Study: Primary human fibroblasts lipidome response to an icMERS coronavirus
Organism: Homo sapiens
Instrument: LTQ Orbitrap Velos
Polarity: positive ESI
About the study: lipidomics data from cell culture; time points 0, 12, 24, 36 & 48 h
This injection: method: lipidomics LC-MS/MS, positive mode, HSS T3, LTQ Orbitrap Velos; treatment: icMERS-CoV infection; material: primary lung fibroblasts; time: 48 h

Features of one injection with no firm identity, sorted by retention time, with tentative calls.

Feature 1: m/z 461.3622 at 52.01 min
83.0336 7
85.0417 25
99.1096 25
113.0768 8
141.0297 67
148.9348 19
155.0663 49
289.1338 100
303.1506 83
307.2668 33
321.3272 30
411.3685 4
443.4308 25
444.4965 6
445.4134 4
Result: Ion formula C29H49O4+; adduct and structure open. A better scan would help confirm this. Much of the strong signal is not assigned to this ion.

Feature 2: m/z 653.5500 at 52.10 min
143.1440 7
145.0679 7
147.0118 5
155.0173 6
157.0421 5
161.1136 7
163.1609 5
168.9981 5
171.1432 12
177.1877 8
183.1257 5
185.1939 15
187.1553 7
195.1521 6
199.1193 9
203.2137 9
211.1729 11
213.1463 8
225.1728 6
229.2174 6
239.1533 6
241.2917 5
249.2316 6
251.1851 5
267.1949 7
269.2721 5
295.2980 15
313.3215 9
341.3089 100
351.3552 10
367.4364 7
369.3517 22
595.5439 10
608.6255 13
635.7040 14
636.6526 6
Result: Tentative composition C43H73O4+. Much of the strong signal is not assigned to this ion.

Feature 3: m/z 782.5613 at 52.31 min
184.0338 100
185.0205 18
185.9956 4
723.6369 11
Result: Tentative composition C44H79NO8P+. What was isolated is the M+2 isotope of that ion.

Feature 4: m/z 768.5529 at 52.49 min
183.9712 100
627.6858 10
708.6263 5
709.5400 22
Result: Tentative composition C43H79NO8P+. Much of the strong signal is not assigned to this ion.

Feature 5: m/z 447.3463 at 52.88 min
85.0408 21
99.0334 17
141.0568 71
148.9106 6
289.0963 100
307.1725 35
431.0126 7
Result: Tentative composition C28H47O4+. A better scan would help confirm this. Much of the strong signal is not assigned to this ion.

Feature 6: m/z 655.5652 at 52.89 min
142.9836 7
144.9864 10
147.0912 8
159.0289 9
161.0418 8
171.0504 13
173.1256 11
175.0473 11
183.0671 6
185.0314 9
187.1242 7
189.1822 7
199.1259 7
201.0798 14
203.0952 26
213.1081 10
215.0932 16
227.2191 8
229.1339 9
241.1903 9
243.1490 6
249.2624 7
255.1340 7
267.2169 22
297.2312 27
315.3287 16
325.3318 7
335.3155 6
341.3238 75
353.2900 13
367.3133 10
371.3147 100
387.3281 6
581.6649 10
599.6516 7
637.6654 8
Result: Ion formula C43H75O4+; adduct and structure open. A better scan would help confirm this.

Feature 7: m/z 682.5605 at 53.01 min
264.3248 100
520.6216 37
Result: Ion formula C40H76NO7+; adduct and structure open. A better scan would help confirm this. Much of the strong signal is not assigned to this ion.

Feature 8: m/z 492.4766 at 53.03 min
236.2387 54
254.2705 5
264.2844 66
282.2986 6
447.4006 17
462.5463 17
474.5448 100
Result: Ion formula C32H62NO2+; adduct and structure open. A better scan would help confirm this. Much of the strong signal is not assigned to this ion.

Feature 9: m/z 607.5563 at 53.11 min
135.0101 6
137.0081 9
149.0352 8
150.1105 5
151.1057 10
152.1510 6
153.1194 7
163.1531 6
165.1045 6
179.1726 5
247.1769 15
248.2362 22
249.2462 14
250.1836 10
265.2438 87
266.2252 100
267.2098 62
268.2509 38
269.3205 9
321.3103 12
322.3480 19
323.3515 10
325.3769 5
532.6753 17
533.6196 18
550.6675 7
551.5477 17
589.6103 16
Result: Tentative composition C39H73O4+. What was isolated is the M+2 isotope of that ion.

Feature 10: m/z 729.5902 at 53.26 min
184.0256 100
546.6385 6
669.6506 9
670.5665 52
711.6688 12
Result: Tentative composition C41H82N2O6P+. A better scan would help confirm this.

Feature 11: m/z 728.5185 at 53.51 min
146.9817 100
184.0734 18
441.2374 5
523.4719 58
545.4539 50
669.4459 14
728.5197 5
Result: Likely formula C38H76NO8P ([M+Na]+, ion C38H76NNaO8P+). Likely class: Glycerophospholipids.
Assigned peaks: m/z 146.9817 C2H5NaO4P+; m/z 441.2374 C21H39NaO6P+; m/z 669.4459 C35H67NaO8P+ (loss of C3H9N); m/z 728.5197 C38H76NNaO8P+ precursor

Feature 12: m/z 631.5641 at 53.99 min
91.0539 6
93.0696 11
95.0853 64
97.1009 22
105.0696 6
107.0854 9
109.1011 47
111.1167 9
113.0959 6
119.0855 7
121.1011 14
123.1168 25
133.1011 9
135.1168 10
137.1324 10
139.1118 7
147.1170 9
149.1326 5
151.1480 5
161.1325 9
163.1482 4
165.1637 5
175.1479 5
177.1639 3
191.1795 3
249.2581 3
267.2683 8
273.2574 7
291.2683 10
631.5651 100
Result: Likely formula C41H76O5 ([M+H-H2O]+, ion C41H75O4+). Likely class: Glycerolipids.
Assigned peaks: m/z 91.0539 C7H7+; m/z 93.0696 C7H9+; m/z 95.0853 C7H11+; m/z 97.1009 C7H13+; m/z 105.0696 C8H9+; m/z 107.0854 C8H11+; m/z 109.1011 C8H13+; m/z 111.1167 C8H15+; m/z 113.0959 C7H13O+; m/z 119.0855 C9H11+; m/z 121.1011 C9H13+; m/z 123.1168 C9H15+; m/z 133.1011 C10H13+; m/z 135.1168 C10H15+; m/z 137.1324 C10H17+; m/z 139.1118 C9H15O+; m/z 147.1170 C11H15+; m/z 149.1326 C11H17+; m/z 151.1480 C11H19+; m/z 161.1325 C12H17+; m/z 163.1482 C12H19+; m/z 165.1637 C12H21+; m/z 175.1479 C13H19+; m/z 177.1639 C13H21+; m/z 191.1795 C14H23+; m/z 249.2581 C18H33+; m/z 267.2683 C18H35O+; m/z 273.2574 C20H33+; m/z 291.2683 C20H35O+; m/z 631.5651 C41H75O4+ precursor

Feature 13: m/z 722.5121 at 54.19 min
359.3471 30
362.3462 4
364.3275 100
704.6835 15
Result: Tentative composition C41H73NO7P+. A better scan would help confirm this.

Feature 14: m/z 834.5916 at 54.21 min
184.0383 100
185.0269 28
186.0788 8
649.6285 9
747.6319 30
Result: Tentative composition C48H83NO8P+. What was isolated is the M+2 isotope of that ion.

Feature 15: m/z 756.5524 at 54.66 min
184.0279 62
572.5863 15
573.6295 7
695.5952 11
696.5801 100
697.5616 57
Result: Tentative composition C42H79NO8P+. A better scan would help confirm this.

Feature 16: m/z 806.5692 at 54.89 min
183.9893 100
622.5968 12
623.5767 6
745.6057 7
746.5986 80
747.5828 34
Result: Tentative composition C46H81NO8P+. A better scan would help confirm this.
